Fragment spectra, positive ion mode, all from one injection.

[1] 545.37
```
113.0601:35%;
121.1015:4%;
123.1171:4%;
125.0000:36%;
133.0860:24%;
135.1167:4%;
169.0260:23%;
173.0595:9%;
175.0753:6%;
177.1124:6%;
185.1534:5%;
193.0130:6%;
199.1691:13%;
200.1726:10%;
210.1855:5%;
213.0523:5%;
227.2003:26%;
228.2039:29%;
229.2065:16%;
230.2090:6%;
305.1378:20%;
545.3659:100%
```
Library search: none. No formula scored well. Low-mass fragments fit 123.1171 C9H15+, 121.1015 C9H13+, 113.0601 C6H9O2+. RT 1388 s.

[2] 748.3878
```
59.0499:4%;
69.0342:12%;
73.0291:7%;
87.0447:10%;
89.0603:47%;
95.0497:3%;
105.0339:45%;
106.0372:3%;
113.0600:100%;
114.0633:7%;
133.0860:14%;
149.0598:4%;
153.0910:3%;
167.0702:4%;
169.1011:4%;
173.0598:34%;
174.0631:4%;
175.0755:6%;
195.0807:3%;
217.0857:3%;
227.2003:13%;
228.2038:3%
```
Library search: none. No formula scored well. Low-mass fragments fit 113.0600 C6H9O2+, 89.0603 C4H9O2+, 87.0447 C4H7O2+, 73.0291 C3H5O2+, 69.0342 C4H5O+. RT 1388 s.

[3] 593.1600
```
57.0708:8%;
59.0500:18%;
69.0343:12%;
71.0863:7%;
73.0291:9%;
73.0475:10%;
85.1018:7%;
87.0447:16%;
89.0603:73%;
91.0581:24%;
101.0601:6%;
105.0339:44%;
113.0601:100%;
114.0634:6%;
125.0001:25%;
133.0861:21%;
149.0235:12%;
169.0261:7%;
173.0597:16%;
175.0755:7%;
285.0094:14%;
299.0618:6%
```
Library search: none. No formula scored well. Low-mass fragments fit 113.0601 C6H9O2+, 101.0601 C5H9O2+, 89.0603 C4H9O2+, 87.0447 C4H7O2+, 85.1018 C6H13+, 73.0291 C3H5O2+, 71.0863 C5H11+, 69.0343 C4H5O+, 59.0500 C3H7O+, 57.0708 C4H9+. RT 1391 s.

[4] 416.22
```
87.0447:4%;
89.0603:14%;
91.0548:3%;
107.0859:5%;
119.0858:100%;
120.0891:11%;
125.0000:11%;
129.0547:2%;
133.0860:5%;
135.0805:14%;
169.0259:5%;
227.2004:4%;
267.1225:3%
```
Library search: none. No formula scored well. Low-mass fragments fit 119.0858 C9H11+, 107.0859 C8H11+, 89.0603 C4H9O2+. RT 1393 s.

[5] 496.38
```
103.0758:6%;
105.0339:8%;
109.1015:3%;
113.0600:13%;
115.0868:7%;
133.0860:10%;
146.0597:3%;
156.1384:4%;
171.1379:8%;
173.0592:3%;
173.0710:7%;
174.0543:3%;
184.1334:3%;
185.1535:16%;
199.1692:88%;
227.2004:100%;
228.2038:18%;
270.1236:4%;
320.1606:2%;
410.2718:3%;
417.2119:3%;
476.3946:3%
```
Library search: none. No formula scored well. Low-mass fragments fit 115.0868 C5H11N2O+, 113.0600 C6H9O2+, 103.0758 C5H11O2+. RT 1396 s.

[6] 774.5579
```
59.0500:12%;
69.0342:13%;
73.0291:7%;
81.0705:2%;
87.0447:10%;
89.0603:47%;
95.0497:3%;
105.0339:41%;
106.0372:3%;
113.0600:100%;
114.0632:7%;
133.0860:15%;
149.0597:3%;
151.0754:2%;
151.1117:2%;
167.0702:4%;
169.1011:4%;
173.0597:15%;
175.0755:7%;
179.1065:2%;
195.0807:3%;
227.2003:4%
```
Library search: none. No formula scored well. Low-mass fragments fit 113.0600 C6H9O2+, 89.0603 C4H9O2+, 87.0447 C4H7O2+, 73.0291 C3H5O2+, 69.0342 C4H5O+, 59.0500 C3H7O+. RT 1398 s.

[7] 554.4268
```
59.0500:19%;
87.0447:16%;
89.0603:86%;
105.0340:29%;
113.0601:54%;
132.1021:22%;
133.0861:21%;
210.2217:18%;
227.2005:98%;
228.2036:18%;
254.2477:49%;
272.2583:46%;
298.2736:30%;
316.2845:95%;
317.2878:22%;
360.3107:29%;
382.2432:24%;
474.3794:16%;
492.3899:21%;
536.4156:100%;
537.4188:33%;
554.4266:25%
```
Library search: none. No formula scored well. Low-mass fragments fit 113.0601 C6H9O2+, 89.0603 C4H9O2+, 87.0447 C4H7O2+, 59.0500 C3H7O+. RT 1398 s.

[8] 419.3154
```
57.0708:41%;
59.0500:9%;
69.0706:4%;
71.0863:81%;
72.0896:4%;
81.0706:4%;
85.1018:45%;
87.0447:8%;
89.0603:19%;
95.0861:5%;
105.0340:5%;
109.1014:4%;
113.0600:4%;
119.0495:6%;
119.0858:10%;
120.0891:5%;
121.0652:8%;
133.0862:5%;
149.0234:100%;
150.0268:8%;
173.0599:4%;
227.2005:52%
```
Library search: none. No formula scored well. Low-mass fragments fit 121.0652 C8H9O+, 119.0858 C9H11+, 95.0861 C7H11+, 89.0603 C4H9O2+, 87.0447 C4H7O2+, 85.1018 C6H13+, 71.0863 C5H11+, 59.0500 C3H7O+, 57.0708 C4H9+. RT 1398 s.

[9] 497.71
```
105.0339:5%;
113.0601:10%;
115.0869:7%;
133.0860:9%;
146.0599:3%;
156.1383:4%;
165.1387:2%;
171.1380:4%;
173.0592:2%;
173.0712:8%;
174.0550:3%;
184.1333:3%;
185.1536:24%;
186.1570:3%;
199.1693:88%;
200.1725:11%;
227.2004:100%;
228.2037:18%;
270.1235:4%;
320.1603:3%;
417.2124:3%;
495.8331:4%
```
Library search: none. No formula scored well. Low-mass fragments fit 115.0869 C5H11N2O+, 113.0601 C6H9O2+. RT 1400 s.

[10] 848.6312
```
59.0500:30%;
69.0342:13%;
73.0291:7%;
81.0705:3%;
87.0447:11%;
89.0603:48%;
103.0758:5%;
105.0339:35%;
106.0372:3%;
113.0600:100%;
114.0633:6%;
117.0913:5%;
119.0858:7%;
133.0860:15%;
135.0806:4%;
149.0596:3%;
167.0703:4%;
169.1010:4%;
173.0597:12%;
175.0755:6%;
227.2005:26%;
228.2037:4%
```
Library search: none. No formula scored well. Low-mass fragments fit 119.0858 C9H11+, 117.0913 C6H13O2+, 113.0600 C6H9O2+, 89.0603 C4H9O2+, 87.0447 C4H7O2+, 73.0291 C3H5O2+, 69.0342 C4H5O+, 59.0500 C3H7O+. RT 1403 s.

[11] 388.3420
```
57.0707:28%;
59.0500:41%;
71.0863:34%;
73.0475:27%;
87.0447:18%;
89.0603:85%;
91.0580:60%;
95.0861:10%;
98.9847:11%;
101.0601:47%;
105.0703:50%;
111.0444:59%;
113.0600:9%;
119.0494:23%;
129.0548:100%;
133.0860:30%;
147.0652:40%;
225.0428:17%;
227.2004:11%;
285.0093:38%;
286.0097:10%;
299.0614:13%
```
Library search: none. No formula scored well. Low-mass fragments fit 113.0600 C6H9O2+, 111.0444 C6H7O2+, 105.0703 C8H9+, 101.0601 C5H9O2+, 95.0861 C7H11+, 89.0603 C4H9O2+, 87.0447 C4H7O2+, 71.0863 C5H11+, 59.0500 C3H7O+, 57.0707 C4H9+. RT 1403 s.

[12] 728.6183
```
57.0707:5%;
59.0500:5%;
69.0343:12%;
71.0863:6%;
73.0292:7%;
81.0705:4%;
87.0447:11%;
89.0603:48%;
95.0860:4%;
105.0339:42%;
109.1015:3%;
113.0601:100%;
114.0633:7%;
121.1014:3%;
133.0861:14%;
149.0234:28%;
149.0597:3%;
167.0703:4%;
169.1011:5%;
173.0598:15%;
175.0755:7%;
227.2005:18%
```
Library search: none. No formula scored well. Low-mass fragments fit 113.0601 C6H9O2+, 89.0603 C4H9O2+, 87.0447 C4H7O2+, 73.0292 C3H5O2+, 71.0863 C5H11+, 69.0343 C4H5O+, 59.0500 C3H7O+. RT 1405 s.

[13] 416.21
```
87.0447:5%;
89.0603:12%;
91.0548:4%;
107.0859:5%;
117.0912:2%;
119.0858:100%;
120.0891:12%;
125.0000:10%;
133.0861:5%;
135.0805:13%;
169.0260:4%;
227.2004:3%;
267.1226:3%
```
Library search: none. No formula scored well. Low-mass fragments fit 119.0858 C9H11+, 107.0859 C8H11+, 89.0603 C4H9O2+, 87.0447 C4H7O2+. RT 1405 s.

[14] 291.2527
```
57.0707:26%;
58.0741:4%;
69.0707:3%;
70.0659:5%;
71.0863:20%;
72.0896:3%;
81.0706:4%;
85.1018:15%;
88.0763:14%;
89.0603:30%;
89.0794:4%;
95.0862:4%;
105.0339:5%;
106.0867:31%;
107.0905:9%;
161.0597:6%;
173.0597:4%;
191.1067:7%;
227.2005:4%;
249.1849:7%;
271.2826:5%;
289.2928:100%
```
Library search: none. No formula scored well. Low-mass fragments fit 89.0603 C4H9O2+, 88.0763 C4H10NO+, 85.1018 C6H13+, 71.0863 C5H11+, 57.0707 C4H9+. RT 1407 s.

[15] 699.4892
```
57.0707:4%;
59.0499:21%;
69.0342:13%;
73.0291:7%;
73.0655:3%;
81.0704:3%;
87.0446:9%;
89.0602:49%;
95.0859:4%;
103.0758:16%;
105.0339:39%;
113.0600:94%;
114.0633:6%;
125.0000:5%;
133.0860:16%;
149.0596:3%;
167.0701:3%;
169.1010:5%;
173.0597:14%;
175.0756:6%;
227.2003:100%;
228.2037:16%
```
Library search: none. No formula scored well. Low-mass fragments fit 113.0600 C6H9O2+, 103.0758 C5H11O2+, 89.0602 C4H9O2+, 87.0446 C4H7O2+, 73.0291 C3H5O2+, 69.0342 C4H5O+, 59.0499 C3H7O+. RT 1408 s.

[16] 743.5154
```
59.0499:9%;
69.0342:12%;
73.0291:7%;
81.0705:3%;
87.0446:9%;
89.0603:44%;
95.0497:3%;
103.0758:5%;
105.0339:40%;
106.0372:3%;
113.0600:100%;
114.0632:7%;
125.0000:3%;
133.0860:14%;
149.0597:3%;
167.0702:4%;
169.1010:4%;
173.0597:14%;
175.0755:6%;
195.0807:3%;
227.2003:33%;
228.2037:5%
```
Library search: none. No formula scored well. Low-mass fragments fit 113.0600 C6H9O2+, 103.0758 C5H11O2+, 89.0603 C4H9O2+, 87.0446 C4H7O2+, 73.0291 C3H5O2+, 69.0342 C4H5O+, 59.0499 C3H7O+. RT 1409 s.

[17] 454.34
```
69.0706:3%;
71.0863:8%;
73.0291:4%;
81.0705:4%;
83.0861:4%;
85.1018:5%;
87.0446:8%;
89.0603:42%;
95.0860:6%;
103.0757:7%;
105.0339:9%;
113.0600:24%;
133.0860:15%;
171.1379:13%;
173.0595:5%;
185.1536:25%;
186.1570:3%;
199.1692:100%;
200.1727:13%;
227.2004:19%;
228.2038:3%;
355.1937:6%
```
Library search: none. No formula scored well. Low-mass fragments fit 113.0600 C6H9O2+, 103.0757 C5H11O2+, 95.0860 C7H11+, 89.0603 C4H9O2+, 87.0446 C4H7O2+, 85.1018 C6H13+, 71.0863 C5H11+. RT 1410 s.

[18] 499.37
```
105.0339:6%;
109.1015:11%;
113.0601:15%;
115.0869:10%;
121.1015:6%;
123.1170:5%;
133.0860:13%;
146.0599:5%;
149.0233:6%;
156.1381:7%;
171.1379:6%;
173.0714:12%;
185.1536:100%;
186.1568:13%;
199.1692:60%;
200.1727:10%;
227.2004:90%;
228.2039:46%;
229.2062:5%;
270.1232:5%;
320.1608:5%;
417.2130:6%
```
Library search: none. No formula scored well. Low-mass fragments fit 123.1170 C9H15+, 121.1015 C9H13+, 115.0869 C5H11N2O+, 113.0601 C6H9O2+, 109.1015 C8H13+. RT 1410 s.

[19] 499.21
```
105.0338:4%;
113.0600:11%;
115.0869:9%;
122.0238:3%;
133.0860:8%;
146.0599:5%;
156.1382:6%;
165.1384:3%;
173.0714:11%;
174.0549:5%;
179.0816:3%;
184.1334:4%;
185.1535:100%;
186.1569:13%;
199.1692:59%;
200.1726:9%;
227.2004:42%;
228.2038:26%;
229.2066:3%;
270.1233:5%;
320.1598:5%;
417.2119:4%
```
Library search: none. No formula scored well. Low-mass fragments fit 115.0869 C5H11N2O+, 113.0600 C6H9O2+. RT 1410 s.

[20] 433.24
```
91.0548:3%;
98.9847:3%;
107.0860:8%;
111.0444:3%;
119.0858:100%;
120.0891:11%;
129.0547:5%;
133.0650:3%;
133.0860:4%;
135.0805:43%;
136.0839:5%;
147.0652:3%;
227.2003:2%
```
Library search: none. No formula scored well. Low-mass fragments fit 119.0858 C9H11+, 107.0860 C8H11+. RT 1411 s.

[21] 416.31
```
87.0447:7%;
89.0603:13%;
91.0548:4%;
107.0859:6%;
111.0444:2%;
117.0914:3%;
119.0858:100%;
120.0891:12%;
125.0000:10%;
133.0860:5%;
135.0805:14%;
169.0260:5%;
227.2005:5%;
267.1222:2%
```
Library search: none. No formula scored well. Low-mass fragments fit 119.0858 C9H11+, 107.0859 C8H11+, 89.0603 C4H9O2+, 87.0447 C4H7O2+. RT 1411 s.

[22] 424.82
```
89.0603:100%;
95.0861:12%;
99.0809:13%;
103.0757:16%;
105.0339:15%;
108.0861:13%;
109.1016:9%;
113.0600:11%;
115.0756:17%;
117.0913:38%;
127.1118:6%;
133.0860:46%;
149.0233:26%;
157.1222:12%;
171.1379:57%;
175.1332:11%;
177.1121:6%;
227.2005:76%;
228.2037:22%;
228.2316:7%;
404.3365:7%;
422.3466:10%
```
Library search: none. No formula scored well. Low-mass fragments fit 117.0913 C6H13O2+, 115.0756 C6H11O2+, 113.0600 C6H9O2+, 109.1016 C8H13+, 103.0757 C5H11O2+, 99.0809 C6H11O+, 95.0861 C7H11+, 89.0603 C4H9O2+. RT 1412 s.

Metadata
Source: Theonella swinhoei
Mass spectrometer: Q Exactive
Preparation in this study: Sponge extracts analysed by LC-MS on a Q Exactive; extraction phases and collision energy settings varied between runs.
Project: Theonella swinhoei (white chemotype)
